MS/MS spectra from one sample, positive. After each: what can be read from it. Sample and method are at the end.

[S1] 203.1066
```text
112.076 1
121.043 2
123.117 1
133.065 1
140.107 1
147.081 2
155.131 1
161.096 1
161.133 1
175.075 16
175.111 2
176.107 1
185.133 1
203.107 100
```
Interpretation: Ion formula probably C13H15O2+. This spectrum alone may not be enough to confirm it. Observed at 6.3 min.
Peak assignments: 133.065 C9H9O+ loss of C4H6O; 147.081 C10H11O+ loss of C3H4O; 161.096 C11H13O+ loss of C2H2O; 175.075 C11H11O2+ loss of C2H4; 175.111 C12H15O+ loss of CO; 203.107 C13H15O2+ precursor

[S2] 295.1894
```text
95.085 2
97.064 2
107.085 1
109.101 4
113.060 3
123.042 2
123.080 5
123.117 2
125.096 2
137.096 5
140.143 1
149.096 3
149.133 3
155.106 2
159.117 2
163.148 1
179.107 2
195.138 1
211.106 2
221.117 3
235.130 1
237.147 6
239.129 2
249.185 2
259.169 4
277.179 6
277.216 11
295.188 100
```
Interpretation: Precursor loses H2O to 277.179, 2 H2O to 259.169, CH2O2 to 249.185, C6H10O4 to 149.133. By mass alone: 163.148 C12H19+, 159.117 C12H15+, 149.133 C11H17+, 149.096 C10H13O+, 140.143 C9H18N+, 137.096 C9H13O+, 125.096 C8H13O+, 123.117 C9H15+, 123.080 C8H11O+, 113.060 C6H9O2+, 109.101 C8H13+, 107.085 C8H11+, 95.085 C7H11+. Formula: undetermined. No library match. Observed at 6.4 min.

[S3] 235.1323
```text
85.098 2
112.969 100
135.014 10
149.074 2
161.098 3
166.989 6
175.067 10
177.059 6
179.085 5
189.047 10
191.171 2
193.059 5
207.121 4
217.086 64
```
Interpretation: Ion formula C14H19O3+; adduct and structure open. A better scan would help confirm this. Some main peaks are unassigned, so the spectrum may be mixed. Observed at 6.5 min.

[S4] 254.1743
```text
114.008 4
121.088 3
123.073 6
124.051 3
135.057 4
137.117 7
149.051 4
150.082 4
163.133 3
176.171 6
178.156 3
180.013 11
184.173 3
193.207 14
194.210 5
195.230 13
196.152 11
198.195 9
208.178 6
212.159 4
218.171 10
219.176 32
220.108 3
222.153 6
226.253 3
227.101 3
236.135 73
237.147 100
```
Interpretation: Ion formula probably C14H24NO3+. A better scan would help confirm this. Some main peaks are unassigned, so the spectrum may be mixed. Observed at 6.5 min.

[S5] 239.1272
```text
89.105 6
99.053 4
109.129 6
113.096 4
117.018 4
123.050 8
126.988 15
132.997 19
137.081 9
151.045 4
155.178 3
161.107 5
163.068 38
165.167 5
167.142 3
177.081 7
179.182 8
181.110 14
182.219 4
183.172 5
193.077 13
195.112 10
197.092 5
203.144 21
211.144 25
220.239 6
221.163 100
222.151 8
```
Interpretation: Ion formula probably C13H19O4+. A better scan would help confirm this. Some main peaks are unassigned, so the spectrum may be mixed. Observed at 6.6 min.

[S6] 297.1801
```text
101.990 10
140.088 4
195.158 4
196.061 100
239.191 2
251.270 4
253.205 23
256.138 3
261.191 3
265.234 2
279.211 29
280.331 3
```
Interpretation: C15H25N2O4+; most likely C15H24N2O4 as [M+H]+. No structure assigned. Observed at 6.7 min.
Peak assignments: 196.061 C9H10NO4+

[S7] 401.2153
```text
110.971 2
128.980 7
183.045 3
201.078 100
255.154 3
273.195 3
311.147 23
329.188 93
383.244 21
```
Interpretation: Ion formula C20H33O8+; adduct and structure open. A better scan would help confirm this. Observed at 7.1 min.

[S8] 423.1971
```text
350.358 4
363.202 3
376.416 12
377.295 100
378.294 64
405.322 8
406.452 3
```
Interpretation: Ion formula C20H32NaO8+; adduct and structure open. Another ion of the same compound would help confirm this. Some main peaks are unassigned, so the spectrum may be mixed. Observed at 7.1 min.

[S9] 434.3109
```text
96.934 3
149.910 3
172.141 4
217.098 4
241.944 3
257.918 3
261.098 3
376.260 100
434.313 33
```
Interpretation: Formula: undetermined. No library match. Observed at 7.6 min.

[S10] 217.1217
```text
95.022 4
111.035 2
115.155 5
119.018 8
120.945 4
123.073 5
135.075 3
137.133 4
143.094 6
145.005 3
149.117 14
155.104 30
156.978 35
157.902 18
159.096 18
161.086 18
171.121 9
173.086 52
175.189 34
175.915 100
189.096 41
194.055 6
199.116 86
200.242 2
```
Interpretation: Ion formula probably C14H17O2+. A better scan would help confirm this. Some main peaks are unassigned, so the spectrum may be mixed. Observed at 7.6 min.

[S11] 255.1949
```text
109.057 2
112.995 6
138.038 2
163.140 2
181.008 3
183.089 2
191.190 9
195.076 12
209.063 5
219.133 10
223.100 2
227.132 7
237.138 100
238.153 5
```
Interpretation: Ion formula C15H27O3+; adduct and structure open. A better scan would help confirm this. Some main peaks are unassigned, so the spectrum may be mixed. Observed at 7.7 min.

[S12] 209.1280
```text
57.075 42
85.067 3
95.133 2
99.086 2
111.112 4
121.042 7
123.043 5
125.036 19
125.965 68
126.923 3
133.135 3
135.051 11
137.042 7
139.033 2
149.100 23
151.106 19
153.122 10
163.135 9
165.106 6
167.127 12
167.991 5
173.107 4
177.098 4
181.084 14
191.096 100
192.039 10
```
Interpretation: Ion formula C11H17N2O2+; adduct and structure open. A better scan would help confirm this. Some main peaks are unassigned, so the spectrum may be mixed. Observed at 7.7 min.

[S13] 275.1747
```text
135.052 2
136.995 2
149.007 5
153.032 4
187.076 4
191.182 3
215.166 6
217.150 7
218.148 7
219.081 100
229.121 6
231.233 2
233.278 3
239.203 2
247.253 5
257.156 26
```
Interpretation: Ion formula probably C16H23N2O2+. Another ion of the same compound would help confirm this. Some main peaks are unassigned, so the spectrum may be mixed. Observed at 7.8 min.

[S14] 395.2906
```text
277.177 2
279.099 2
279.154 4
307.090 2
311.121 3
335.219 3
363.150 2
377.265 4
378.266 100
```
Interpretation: Ion formula probably C23H35N6+. A better scan would help confirm this. Observed at 7.8 min.
Peak assignments: 378.266 C23H32N5+ loss of NH3

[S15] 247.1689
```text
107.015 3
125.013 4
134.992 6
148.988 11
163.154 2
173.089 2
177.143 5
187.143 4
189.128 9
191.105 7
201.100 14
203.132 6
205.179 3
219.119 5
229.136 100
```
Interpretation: Ion formula C16H23O2+; adduct and structure open. A better scan would help confirm this. Some main peaks are unassigned, so the spectrum may be mixed. Observed at 8.0 min.

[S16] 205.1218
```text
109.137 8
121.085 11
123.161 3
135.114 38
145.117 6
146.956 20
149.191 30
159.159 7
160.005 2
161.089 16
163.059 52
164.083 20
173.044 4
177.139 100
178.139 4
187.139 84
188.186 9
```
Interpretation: Ion formula probably C13H17O2+. A better scan would help confirm this. Some main peaks are unassigned, so the spectrum may be mixed. Observed at 8.0 min.

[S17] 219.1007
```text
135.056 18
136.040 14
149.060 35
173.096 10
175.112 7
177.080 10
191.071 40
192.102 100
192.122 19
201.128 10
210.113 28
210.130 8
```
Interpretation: Ion formula probably C13H15O3+. Another ion of the same compound would help confirm this. Observed at 8.1 min.

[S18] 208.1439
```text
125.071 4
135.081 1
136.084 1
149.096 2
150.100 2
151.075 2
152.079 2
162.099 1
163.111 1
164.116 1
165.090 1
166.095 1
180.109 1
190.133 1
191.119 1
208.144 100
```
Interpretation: C11H18N3O+; most likely C11H17N3O as [M+H]+. No structure assigned. Observed at 8.2 min.

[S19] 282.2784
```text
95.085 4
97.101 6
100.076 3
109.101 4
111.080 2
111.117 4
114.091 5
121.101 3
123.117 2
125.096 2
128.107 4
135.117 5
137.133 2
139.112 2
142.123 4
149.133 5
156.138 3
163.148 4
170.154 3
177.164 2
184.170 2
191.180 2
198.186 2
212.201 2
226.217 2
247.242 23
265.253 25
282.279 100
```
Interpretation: Tentatively the lipid FA 18:1 amide (C18H35NO, [M+H]+). Observed at 8.4 min.
Peak assignments: 95.085 C7H11+; 97.101 C7H13+; 100.076 C5H10NO+; 109.101 C8H13+; 111.080 C7H11O+; 111.117 C8H15+; 114.091 C6H12NO+; 121.101 C9H13+; 123.117 C9H15+; 125.096 C8H13O+; 128.107 C7H14NO+; 135.117 C10H15+; 137.133 C10H17+; 139.112 C9H15O+; 142.123 C8H16NO+; 149.133 C11H17+; 156.138 C9H18NO+; 170.154 C10H20NO+; 184.170 C11H22NO+ loss of C7H14; 198.186 C12H24NO+ loss of C6H12; 212.201 C13H26NO+ loss of C5H10; 226.217 C14H28NO+ loss of C4H8; 247.242 C18H31+ loss of H2O + NH3; 265.253 C18H33O+ loss of NH3; 282.279 C18H36NO+ precursor

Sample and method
Organism or sample type: Homo sapiens
Instrument: LTQ Orbitrap Velos
Time: 0 hours
Material: Calu-3 2B4 cells
Treatment: icMERS-CoV infection
Method: lipidomics, positive mode
Project: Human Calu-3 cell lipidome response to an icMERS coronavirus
